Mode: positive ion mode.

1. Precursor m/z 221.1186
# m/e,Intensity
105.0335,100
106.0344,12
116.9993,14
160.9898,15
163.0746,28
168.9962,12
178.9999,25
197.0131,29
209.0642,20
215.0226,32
C13H17O3+; most likely C13H16O3 as [M+H]+. No structure assigned. Much of the strong signal is not assigned to this ion. tR 368 s.

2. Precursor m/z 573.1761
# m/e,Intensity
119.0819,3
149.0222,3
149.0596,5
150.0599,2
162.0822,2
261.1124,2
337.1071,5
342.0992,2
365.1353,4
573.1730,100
Composition C30H30NaO10+; not identified further. Another ion of the same compound would help confirm this. tR 361 s.

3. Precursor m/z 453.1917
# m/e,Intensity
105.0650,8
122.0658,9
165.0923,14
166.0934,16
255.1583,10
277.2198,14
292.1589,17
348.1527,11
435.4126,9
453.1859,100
Tentative composition C24H30NaO7+. Another ion of the same compound would help confirm this. tR 360 s.

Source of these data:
Species: Homo sapiens
Acquired on: maXis
Run details: material: skin swab
Project: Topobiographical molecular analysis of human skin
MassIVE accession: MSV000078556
